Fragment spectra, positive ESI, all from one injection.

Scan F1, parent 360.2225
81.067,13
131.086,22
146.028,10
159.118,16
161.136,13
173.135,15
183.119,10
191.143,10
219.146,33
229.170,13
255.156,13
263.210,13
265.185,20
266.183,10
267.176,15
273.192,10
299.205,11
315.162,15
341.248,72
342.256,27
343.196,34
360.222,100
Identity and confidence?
Losses from the precursor: NH3 to 343.196. Low-mass fragments fit 159.118 C12H15+. Eluted at 316 s.

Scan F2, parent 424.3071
99.081,11 = C6H11O+
143.086,12 = C11H11+
145.102,12 = C11H13+
179.145,9 = C12H19O+
189.110,11
211.153,10
271.170,8
277.217,27 = C18H29O2+
305.257,8
317.226,10
323.256,10
335.237,16 = C24H31O+
353.247,100 = C24H33O2+
354.249,11
355.263,10
369.245,10
371.258,28 = C24H35O3+
373.268,9
389.271,42 = C24H37O4+
390.272,15
407.273,18
424.307,17 = precursor
What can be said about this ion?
C24H42NO5+; most likely C24H38O5 as [M+NH4]+. No structure assigned. Class: Steroids and steroid derivatives. Eluted at 316 s.
Structure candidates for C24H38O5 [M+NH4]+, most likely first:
  0.22 3-alpha-7-beta-12-keto, CC(CCC(=O)O)C1CCC2C3C(O)CC4CC(O)CCC4(C)C3CC(=O)C12C
  0.10 7-Ketodeoxycholic acid, CC(CCC(=O)O)C1CCC2C3C(=O)CC4CC(O)CCC4(C)C3CC(O)C12C
  0.05 3beta,7alpha,12alpha-Trihydroxychol-5-en-24-oic Acid, CC(CCC(=O)O)C1CCC2C3C(O)C=C4CC(O)CCC4(C)C3CC(O)C12C
  0.63 something else

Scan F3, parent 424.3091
145.103,15 = C11H13+
147.118,13 = C11H15+
159.120,18
197.138,11
207.139,10 = C13H19O2+
239.129,11 = C13H19O4+
271.169,13
277.218,33 = C18H29O2+
311.203,11 = C21H27O2+
335.237,19 = C24H31O+
353.252,60 = C24H33O2+
354.258,15
355.267,11
371.265,44
373.274,22
374.279,12
389.272,100 = C24H37O4+
390.273,19
391.287,14
405.266,11
407.280,24 = C24H39O5+
424.310,14 = precursor
Identity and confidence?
Best ion formula, uncertain: C24H42NO5+. Class: Steroids and steroid derivatives. Eluted at 318 s.

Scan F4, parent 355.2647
81.070,5 = C6H9+
105.072,4 = C8H9+
121.100,4
131.084,3
133.102,5 = C10H13+
145.101,8 = C11H13+
149.133,4 = C11H17+
159.117,13 = C12H15+
181.124,3 = C11H17O2+
185.134,4 = C14H17+
189.166,4 = C14H21+
193.126,4
199.149,4 = C15H19+
213.169,4
235.149,3
245.156,7 = C16H21O2+
247.172,3 = C16H23O2+
271.173,5
335.239,4
337.253,9 = C24H33O+
353.252,26
355.266,100 = precursor
What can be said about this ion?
Composition C24H35O2+; not identified further. Class: Steroids and steroid derivatives. Eluted at 318 s.

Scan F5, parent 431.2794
119.086,7 = C9H11+
121.101,16 = C9H13+
145.099,9
147.121,6
159.117,8 = C12H15+
175.150,11 = C13H19+
197.134,8 = C15H17+
227.180,6
243.172,6 = C15H24NaO+
277.202,6 = C14H29O5+
315.238,6
337.257,11 = C24H33O+
355.268,45 = C24H35O2+
356.271,10
373.275,17
391.286,7
413.307,12
415.264,7
428.304,8
429.272,31
429.305,23
431.279,100 = precursor
Identity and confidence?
Best ion formula, uncertain: C24H40NaO5+. A better scan would help confirm this. Eluted at 320 s.

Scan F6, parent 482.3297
75.025,62
92.053,16 = C3H10NS+
145.102,12 = C11H13+
184.074,16
213.165,14 = C16H21+
241.159,13 = C17H21O+
263.179,12 = C20H23+
319.244,17 = C24H31+
337.255,37
389.272,12
428.297,45
434.334,14
435.337,18
446.309,100 = C27H44NO2S+
447.309,26
464.325,91 = C27H46NO3S+
465.314,22
467.267,12
479.263,17
480.293,22
480.346,16
482.329,95 = precursor
Which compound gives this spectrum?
[M+H]+ of C27H47NO4S; a weak lead is CSCCNC(=O)CCC(C)C1CCC2C3C(O)CC4CC(O)CCC4(C)C3CC(O)C12C or something close to it. Class: Steroids and steroid derivatives. A better scan would help confirm this. Eluted at 321 s.
Structure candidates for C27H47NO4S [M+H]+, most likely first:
  0.33 CSCCNC(=O)CCC(C)C1CCC2C3C(O)CC4CC(O)CCC4(C)C3CC(O)C12C
  0.10 CSCCNC(=O)CCC(C)C1CCC2C3C(O)C(O)C4CC(O)CCC4(C)C3CCC12C
  0.57 something else

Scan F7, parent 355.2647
81.070,3 = C6H9+
93.069,3 = C7H9+
105.074,3
121.099,3
131.086,5 = C10H11+
133.101,4 = C10H13+
135.118,2 = C10H15+
147.118,5 = C11H15+
159.118,7 = C12H15+
161.134,6 = C12H17+
173.134,4 = C13H17+
187.147,2
193.123,3 = C12H17O2+
199.149,5 = C15H19+
213.167,5
227.182,3 = C17H23+
245.155,3 = C16H21O2+
271.171,3 = C18H23O2+
337.254,7 = C24H33O+
338.252,3
353.249,10
355.265,100 = precursor
What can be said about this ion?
Composition C24H35O2+; not identified further. Class: Steroids and steroid derivatives. Eluted at 322 s.

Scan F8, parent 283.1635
105.069,9
131.083,8
135.119,7
159.119,8
167.041,7
173.044,6
176.079,9
176.094,6 = C7H14NO4+
203.099,9
206.111,14
215.122,9
222.076,9
224.126,100 = C10H19NNaO3+
233.088,6
233.129,86
242.136,31 = C10H21NNaO4+
260.147,22
262.839,9
263.154,19
265.184,8
272.158,18
274.159,33
What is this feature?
Best ion formula, uncertain: C12H24N2NaO4+. A better scan would help confirm this. Eluted at 322 s.

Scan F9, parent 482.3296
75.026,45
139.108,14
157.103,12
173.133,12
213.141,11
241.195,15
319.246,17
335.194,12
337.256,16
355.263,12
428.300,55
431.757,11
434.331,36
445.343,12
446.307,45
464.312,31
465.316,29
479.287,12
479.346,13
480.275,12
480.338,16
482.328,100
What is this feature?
Composition C27H48NO4S+; not identified further. A better scan would help confirm this. Eluted at 323 s.

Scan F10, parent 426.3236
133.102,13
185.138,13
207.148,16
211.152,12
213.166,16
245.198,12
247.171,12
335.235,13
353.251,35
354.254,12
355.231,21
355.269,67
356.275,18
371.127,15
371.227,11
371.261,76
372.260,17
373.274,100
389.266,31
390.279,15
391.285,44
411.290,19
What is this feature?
Low-mass fragments fit 133.102 C10H13+. Eluted at 324 s.

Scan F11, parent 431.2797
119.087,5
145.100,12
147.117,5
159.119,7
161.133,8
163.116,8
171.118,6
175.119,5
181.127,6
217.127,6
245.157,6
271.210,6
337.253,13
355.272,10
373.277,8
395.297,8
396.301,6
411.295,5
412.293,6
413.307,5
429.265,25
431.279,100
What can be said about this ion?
Composition C24H40NaO5+; not identified further. A better scan would help confirm this. Eluted at 325 s.

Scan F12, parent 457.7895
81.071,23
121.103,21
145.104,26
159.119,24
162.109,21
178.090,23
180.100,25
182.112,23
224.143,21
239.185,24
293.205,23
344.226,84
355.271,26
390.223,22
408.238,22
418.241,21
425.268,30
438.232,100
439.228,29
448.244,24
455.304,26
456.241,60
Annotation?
Low-mass fragments fit 121.103 C9H13+, 81.071 C6H9+. Eluted at 325 s.

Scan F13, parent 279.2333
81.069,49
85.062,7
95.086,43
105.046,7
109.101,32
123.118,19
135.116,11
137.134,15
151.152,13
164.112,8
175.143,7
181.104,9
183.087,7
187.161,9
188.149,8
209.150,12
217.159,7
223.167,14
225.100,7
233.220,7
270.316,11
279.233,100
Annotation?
Tentatively the lipid FA 18:3 (C18H30O2, [M+H]+). Eluted at 326 s.

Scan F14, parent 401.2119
145.063,12 = C5H9N2O3+
153.099,7
155.138,7
162.024,11 = C5H8NO3S+
163.149,7 = C12H19+
179.048,16 = C8H7N2O3+
206.193,9 = C14H24N+
222.186,89 = C14H24NO+
223.172,20 = C14H23O2+
239.151,16
262.183,15
280.177,43 = C16H26NOS+
281.178,8
298.184,10
308.168,100 = C17H26NO2S+
309.164,8 = C16H25N2O2S+
310.169,7
327.212,9 = C17H31N2O2S+
366.174,7 = C19H28NO4S+
383.201,60 = C19H31N2O4S+
399.212,8
401.213,75 = precursor
Best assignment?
C19H33N2O5S+; most likely C19H32N2O5S as [M+H]+. No structure assigned. Eluted at 326 s.

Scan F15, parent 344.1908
107.085,9 = C8H11+
110.060,9 = C6H8NO+
116.009,8
128.989,9
133.103,13 = C10H13+
148.122,16
151.078,14
159.123,10
163.076,10 = C10H11O2+
163.150,14 = C12H19+
165.179,10
195.126,10
223.169,26 = C14H23O2+
235.174,13 = C12H27O2S+
240.197,12 = C14H26NO2+
255.141,17 = C14H23O2S+
273.232,9
307.181,11
324.266,13
324.297,9
327.163,53 = C17H27O4S+
344.191,100 = precursor
What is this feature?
C17H30NO4S+; most likely C17H29NO4S as [M+H]+. No structure assigned. A better scan would help confirm this. Eluted at 326 s.

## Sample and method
Species: Mus musculus
Acquired on: maXis
Preparation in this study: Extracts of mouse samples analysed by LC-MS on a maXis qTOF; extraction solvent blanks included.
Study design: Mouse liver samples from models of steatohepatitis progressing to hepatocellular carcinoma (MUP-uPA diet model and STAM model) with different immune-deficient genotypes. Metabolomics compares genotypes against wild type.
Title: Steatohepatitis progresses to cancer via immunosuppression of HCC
